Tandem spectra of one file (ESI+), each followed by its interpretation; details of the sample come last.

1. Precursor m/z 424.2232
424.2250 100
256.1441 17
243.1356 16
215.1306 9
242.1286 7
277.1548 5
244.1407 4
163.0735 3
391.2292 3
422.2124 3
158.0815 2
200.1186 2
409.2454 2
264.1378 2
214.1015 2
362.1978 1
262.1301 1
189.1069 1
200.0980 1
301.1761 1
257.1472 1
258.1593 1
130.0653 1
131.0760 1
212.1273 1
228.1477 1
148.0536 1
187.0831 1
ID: Tentative formulas, best first: C24H30N3O4+ (67% of fragment height). It comes off at 268 s.

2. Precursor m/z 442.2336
442.2346 100 C24H32N3O5+ precursor
424.2231 67 C24H30N3O4+ (loss of H2O)
440.2145 39
252.1224 30 C13H18NO4+
425.2225 27
302.1816 21
258.1617 16 C17H22O2+•
299.1395 16
163.0763 14
114.0903 14 C6H12NO+
265.1557 11
243.1391 10
277.1561 8 C18H19N3+•
412.2275 8
135.0799 7 C9H11O+
303.1829 7
224.1236 7 C7H18N3O5+
95.0500 7
238.1399 6 C8H20N3O5+
215.1271 6 C11H19O4+
284.1820 6
160.0781 6
239.1511 6
199.1200 6
253.1259 5
212.1297 5
216.1304 5
157.0992 5
ID: Ion formula probably C24H32N3O5+. It comes off at 268 s.

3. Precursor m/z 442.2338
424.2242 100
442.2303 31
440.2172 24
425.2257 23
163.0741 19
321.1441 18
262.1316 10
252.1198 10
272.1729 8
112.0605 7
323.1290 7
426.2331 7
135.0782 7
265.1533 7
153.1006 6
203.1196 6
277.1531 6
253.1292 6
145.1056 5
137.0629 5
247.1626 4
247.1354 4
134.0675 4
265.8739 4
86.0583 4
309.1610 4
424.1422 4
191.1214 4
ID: Ion formula probably C24H32N3O5+. A better scan would help confirm this. It comes off at 270 s.

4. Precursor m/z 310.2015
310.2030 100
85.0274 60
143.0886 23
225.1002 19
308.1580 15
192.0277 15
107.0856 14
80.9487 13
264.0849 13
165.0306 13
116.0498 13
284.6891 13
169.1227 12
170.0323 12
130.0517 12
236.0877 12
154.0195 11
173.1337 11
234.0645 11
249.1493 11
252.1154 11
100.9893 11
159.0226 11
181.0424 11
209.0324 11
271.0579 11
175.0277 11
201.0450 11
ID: By mass alone: 107.0856 C8H11+. It comes off at 270 s.

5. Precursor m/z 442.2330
424.2228 100 C24H30N3O4+ (loss of H2O)
163.0749 30 C10H11O2+
252.1223 21 C13H18NO4+
265.1542 20 C14H21N2O3+
425.2271 15
440.2207 15
246.1651 13
442.2355 11 C24H32N3O5+ precursor
247.1606 9
321.1415 8
135.0791 8
424.1532 7
318.1802 7 C17H24N3O3+
262.1319 7
139.0843 6
121.0663 6
238.1065 6 C12H16NO4+
148.0524 5
263.1344 4
272.1688 4
239.1116 4
292.1384 4
268.1384 4
203.1136 4
416.2090 3
121.0275 3
268.9397 3
132.0803 3
ID: Ion formula probably C24H32N3O5+. It comes off at 271 s.

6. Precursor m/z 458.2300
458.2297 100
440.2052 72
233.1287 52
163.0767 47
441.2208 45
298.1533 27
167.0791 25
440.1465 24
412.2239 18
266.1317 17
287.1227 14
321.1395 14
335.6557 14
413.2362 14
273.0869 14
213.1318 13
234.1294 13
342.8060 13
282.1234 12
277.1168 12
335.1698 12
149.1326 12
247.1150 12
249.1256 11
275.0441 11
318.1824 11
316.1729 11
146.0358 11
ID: Losses from the precursor: CH2O2 to 412.2239. By mass alone: 149.1326 C11H17+. It comes off at 272 s.

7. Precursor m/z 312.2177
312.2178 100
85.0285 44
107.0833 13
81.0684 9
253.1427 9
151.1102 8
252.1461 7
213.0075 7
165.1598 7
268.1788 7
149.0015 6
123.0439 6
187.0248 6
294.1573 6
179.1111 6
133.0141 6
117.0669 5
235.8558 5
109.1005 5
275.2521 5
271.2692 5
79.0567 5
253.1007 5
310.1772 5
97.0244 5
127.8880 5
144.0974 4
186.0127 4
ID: The ion is C17H30NO4+. A better scan would help confirm this. It comes off at 273 s.

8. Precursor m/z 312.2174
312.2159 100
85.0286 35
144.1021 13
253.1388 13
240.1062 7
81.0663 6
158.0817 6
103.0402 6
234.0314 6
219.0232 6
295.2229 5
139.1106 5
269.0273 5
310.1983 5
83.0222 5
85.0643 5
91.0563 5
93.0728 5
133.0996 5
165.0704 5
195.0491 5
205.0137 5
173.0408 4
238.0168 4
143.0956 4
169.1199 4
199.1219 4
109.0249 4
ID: The ion is C17H30NO4+. A better scan would help confirm this. It comes off at 274 s.

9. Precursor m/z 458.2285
440.2171 100 C24H30N3O5+ (loss of H2O)
458.2261 88 C24H32N3O6+ precursor
233.1268 52
441.2166 28
412.2227 21 C23H30N3O4+ (loss of CH2O2)
85.0755 13 C4H9N2+
280.1311 11
134.0958 10 C9H12N+
187.1259 10
234.1367 9
380.0854 9
142.9428 8
111.0897 8
288.1834 8
131.0028 8
201.0983 8
215.0785 8
281.1543 8
371.2026 8
163.0553 8
192.8487 8
158.0972 7
373.1706 7
396.1937 7
189.0442 7
190.1066 7 C8H16NO4+
456.2424 7
353.0024 7
ID: Ion formula probably C24H32N3O6+. It comes off at 274 s.

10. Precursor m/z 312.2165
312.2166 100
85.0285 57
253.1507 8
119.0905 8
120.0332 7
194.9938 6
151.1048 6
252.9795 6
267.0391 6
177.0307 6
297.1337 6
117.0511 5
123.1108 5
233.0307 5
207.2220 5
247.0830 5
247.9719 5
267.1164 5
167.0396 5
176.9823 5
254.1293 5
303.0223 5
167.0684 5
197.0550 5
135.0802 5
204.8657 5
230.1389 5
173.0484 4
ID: Ion formula probably C17H30NO4+. It comes off at 275 s.

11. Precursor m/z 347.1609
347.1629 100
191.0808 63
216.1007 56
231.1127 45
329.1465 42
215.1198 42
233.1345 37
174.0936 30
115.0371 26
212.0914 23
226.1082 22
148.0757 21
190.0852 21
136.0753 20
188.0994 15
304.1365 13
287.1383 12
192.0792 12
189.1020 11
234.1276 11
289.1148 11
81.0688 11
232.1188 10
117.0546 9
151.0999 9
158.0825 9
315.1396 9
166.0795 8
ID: Losses from the precursor: C2H4O2 to 287.1383. By mass alone: 136.0753 C8H10NO+, 117.0546 C5H9O3+. It comes off at 276 s.

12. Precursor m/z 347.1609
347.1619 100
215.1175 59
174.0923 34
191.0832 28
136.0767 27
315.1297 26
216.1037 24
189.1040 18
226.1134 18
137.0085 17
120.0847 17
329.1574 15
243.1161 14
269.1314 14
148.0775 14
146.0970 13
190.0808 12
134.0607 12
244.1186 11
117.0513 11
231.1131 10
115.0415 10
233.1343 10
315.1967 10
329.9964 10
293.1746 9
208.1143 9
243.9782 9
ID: Losses from the precursor: C5H8O4 to 215.1175. It comes off at 277 s.

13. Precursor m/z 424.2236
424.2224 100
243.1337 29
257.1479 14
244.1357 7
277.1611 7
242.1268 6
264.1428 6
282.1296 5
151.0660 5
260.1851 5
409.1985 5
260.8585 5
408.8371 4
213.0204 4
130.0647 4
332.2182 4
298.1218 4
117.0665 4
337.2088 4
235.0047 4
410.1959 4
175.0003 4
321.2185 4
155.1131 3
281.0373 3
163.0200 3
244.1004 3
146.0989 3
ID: Ion formula probably C24H30N3O4+. A better scan would help confirm this. It comes off at 277 s.

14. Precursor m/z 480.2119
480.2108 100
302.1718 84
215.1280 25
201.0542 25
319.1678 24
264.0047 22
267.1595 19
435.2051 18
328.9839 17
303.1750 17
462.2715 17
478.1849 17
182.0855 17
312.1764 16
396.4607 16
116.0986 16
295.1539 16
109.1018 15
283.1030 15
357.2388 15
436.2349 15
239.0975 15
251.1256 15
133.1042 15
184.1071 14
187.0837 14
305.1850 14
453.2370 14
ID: Ion formula probably C26H30N3O6+. A better scan would help confirm this. It comes off at 278 s.

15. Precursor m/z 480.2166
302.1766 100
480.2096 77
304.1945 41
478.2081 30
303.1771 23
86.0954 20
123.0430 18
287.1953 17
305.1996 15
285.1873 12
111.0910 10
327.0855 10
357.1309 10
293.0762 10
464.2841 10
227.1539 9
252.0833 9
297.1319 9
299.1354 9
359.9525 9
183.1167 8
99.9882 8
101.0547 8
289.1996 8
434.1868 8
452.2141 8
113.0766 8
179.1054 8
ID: By mass alone: 111.0910 C6H11N2+. It comes off at 279 s.

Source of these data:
Species: Homo sapiens
MS platform: maXis 4G
Preparation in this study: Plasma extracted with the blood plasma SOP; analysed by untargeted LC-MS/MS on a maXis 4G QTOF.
Material: blood plasma
Clinical group: healthy
Data set: Nobel twin study blood plasma
Keywords: blood, serum, twins, NAFLD, Cirrhosis
MassIVE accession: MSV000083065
